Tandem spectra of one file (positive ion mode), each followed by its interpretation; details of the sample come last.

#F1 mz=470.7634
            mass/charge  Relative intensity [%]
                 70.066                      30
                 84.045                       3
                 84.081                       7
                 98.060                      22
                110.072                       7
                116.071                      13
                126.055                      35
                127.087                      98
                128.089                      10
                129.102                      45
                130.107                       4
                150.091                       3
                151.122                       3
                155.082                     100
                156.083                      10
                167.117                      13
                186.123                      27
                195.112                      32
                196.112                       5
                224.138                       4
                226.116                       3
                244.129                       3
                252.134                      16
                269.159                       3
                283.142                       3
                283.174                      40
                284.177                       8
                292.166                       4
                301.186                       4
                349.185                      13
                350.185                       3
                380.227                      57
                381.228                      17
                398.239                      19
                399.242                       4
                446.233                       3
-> Small ions: 116.071 C5H10NO2+, 84.081 C5H10N+, 70.066 C4H8N+. Commonly read as 70.066 (proline immonium), though other structures fit. It comes off at 161 s.

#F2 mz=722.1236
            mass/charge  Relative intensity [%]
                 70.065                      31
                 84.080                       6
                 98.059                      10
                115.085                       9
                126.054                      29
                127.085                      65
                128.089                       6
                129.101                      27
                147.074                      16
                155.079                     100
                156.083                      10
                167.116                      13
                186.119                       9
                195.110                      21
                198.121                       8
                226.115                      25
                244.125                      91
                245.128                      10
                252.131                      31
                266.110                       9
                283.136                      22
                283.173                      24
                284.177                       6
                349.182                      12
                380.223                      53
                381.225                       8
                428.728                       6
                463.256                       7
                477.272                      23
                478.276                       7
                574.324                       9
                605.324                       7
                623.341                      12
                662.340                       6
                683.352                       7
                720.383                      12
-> Small ions: 70.065 C4H8N+. Commonly read as 70.065 (proline immonium), though other structures fit. It comes off at 169 s.

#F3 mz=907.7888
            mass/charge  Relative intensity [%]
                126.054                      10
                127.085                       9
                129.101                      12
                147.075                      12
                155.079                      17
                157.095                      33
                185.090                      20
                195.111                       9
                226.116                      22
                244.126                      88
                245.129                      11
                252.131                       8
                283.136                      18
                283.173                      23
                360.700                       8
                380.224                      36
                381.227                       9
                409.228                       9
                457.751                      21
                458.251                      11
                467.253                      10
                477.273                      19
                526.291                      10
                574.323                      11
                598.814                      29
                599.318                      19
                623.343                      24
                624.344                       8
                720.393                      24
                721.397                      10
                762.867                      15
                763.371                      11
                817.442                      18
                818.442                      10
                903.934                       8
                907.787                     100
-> No confident match or formula. It comes off at 170 s.

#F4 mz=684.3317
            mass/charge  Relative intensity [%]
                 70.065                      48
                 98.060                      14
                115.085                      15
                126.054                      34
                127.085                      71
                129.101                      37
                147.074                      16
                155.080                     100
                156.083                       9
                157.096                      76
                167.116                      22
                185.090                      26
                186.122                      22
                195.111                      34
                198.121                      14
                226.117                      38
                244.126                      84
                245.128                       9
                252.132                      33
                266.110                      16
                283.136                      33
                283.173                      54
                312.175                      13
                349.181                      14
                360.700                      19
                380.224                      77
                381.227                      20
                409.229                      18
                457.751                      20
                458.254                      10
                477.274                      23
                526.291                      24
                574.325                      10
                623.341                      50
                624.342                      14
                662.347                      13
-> Small ions: 70.065 C4H8N+. Commonly read as 70.065 (proline immonium), though other structures fit. It comes off at 171 s.

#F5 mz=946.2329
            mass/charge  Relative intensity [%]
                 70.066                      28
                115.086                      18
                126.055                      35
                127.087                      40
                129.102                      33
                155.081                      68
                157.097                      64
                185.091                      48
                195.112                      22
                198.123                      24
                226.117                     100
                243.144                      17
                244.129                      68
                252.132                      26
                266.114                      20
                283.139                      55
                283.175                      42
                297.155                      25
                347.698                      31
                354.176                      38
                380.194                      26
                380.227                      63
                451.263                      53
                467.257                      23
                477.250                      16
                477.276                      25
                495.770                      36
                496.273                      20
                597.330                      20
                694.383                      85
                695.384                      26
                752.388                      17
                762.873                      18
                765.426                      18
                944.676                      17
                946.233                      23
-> Small ions: 115.086 C5H11N2O+, 70.066 C4H8N+. Commonly read as 70.066 (proline immonium), though other structures fit. It comes off at 175 s.

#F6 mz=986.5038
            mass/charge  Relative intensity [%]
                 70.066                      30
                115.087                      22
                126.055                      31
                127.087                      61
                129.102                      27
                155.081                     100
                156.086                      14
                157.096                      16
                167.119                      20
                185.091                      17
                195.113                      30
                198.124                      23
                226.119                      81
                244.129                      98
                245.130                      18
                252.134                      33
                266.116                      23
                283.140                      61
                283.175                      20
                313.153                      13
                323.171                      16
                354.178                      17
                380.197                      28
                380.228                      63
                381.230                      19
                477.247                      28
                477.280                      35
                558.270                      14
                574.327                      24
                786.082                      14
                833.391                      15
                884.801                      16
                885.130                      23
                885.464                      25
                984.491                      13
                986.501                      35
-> Small ions: 115.087 C5H11N2O+, 70.066 C4H8N+. Commonly read as 70.066 (proline immonium), though other structures fit. It comes off at 176 s.

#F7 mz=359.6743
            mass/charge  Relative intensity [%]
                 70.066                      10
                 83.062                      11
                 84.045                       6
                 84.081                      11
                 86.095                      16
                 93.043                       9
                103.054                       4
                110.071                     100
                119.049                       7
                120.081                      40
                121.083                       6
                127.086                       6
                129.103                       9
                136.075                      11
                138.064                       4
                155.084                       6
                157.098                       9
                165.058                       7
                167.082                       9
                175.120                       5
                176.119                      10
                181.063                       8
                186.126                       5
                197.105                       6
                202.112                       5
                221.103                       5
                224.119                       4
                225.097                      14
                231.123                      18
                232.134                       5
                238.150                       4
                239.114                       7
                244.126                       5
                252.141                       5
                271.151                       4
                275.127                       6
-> Small ions: 84.081 C5H10N+, 84.045 C4H6NO+, 83.062 C4H7N2+, 70.066 C4H8N+. It comes off at 176 s.

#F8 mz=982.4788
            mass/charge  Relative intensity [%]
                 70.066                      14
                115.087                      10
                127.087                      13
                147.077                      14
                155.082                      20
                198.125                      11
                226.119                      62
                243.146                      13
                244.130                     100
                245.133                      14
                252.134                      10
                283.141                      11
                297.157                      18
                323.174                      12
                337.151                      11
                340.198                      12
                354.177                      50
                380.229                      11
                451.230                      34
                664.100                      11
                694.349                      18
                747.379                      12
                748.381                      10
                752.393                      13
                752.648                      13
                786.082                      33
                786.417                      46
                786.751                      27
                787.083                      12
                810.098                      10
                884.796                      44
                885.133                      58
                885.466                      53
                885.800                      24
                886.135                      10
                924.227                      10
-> Small ions: 115.087 C5H11N2O+, 70.066 C4H8N+. It comes off at 183 s.

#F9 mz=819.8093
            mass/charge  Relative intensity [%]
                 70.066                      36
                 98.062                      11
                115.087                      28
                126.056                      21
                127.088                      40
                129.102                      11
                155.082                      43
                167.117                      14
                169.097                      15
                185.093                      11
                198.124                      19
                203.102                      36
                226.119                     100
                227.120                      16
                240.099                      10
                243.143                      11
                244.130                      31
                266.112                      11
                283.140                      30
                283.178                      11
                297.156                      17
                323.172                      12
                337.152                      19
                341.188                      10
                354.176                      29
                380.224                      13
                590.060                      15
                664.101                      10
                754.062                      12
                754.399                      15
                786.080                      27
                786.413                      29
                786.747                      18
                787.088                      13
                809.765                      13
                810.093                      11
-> Small ions: 115.087 C5H11N2O+, 70.066 C4H8N+. Commonly read as 70.066 (proline immonium), though other structures fit. It comes off at 184 s.

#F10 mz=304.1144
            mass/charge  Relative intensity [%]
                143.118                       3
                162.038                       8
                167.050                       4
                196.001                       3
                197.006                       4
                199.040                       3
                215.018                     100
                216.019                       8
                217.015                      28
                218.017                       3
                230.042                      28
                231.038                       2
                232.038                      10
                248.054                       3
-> Tentative formulas, best first: C15H18N3O2S+ (64% of fragment height). It comes off at 193 s.

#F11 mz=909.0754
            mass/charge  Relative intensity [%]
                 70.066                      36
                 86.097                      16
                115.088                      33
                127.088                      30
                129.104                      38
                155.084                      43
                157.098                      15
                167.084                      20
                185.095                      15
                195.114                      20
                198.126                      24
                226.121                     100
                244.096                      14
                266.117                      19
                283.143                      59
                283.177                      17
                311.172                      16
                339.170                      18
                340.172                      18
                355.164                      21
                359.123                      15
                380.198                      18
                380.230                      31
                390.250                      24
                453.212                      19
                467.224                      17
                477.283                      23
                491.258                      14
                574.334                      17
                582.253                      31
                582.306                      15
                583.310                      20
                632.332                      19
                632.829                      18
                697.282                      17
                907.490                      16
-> Small ions: 129.104 C6H13N2O+, 115.088 C5H11N2O+, 86.097 C5H12N+, 70.066 C4H8N+. Commonly read as 86.097 (leucine or isoleucine immonium), 70.066 (proline immonium), though other structures fit. It comes off at 199 s.

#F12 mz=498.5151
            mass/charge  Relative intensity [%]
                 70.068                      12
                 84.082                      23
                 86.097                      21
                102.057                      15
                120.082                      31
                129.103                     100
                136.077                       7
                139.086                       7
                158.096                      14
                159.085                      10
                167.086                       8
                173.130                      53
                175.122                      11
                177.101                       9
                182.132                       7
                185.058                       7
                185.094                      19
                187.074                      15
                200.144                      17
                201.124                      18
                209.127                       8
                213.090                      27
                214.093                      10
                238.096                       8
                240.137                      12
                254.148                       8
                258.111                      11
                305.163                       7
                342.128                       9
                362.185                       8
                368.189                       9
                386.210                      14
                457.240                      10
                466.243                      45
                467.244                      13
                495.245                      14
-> Small ions: 120.082 C8H10N+, 86.097 C5H12N+, 84.082 C5H10N+. Commonly read as 120.082 (phenylalanine immonium), 86.097 (leucine or isoleucine immonium), 84.082 (lysine or pipecolate immonium), though other structures fit. It comes off at 200 s.

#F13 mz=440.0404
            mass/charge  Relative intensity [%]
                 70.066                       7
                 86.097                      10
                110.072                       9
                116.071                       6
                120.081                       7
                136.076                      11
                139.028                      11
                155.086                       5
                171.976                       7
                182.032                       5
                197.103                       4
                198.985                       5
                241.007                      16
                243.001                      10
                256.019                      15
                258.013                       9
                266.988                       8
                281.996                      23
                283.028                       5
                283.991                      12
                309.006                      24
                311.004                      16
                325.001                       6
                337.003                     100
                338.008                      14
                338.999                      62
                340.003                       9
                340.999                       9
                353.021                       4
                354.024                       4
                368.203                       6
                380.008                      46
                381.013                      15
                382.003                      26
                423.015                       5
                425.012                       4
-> Tentative formulas, best first: C14H15N3NaO10S+ (100% of fragment height). Small ions: 116.071 C5H10NO2+, 86.097 C5H12N+, 70.066 C4H8N+. It comes off at 203 s.

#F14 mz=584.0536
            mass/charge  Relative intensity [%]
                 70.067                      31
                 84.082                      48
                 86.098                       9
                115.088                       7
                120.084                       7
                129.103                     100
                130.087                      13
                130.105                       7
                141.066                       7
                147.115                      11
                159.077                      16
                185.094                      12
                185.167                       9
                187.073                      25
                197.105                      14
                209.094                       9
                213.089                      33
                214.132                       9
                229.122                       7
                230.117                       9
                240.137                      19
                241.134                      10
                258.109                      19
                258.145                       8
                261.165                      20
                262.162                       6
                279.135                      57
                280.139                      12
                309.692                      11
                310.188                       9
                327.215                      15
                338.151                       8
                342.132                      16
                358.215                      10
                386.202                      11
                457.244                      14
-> Small ions: 115.088 C5H11N2O+, 86.098 C5H12N+, 84.082 C5H10N+, 70.067 C4H8N+. Commonly read as 84.082 (lysine or pipecolate immonium), 70.067 (proline immonium), though other structures fit. It comes off at 205 s.

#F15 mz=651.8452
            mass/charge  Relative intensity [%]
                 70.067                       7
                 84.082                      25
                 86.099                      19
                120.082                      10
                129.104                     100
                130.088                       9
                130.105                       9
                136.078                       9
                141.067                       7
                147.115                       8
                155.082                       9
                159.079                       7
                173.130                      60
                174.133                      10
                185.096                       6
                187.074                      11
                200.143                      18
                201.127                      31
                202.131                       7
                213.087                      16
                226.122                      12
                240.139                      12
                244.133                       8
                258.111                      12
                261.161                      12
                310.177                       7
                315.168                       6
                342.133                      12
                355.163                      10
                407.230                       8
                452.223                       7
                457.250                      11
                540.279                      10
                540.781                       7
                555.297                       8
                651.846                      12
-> Small ions: 136.078 C8H10NO+, 130.088 C6H12NO2+, 129.104 C6H13N2O+, 120.082 C8H10N+, 84.082 C5H10N+. Commonly read as 84.082 (lysine or pipecolate immonium), though other structures fit. It comes off at 210 s.

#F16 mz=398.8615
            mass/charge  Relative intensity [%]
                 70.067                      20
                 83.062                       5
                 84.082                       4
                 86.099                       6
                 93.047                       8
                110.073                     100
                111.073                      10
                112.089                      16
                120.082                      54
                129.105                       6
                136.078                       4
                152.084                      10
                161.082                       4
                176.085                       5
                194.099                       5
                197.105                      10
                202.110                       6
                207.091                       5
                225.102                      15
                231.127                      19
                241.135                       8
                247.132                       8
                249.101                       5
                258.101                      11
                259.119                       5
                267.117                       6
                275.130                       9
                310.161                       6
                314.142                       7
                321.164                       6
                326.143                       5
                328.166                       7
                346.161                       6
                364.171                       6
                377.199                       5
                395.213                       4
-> Small ions: 120.082 C8H10N+, 83.062 C4H7N2+. Commonly read as 120.082 (phenylalanine immonium), though other structures fit. It comes off at 215 s.

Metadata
Species: Homo sapiens
MS platform: maXis
Study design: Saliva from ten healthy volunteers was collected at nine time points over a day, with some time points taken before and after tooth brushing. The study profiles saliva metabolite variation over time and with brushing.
This injection: time: time point 1; treatment: before tooth brushing; material: saliva; extract: methanol
Project: SEED - Saliva Metabolomics
Repository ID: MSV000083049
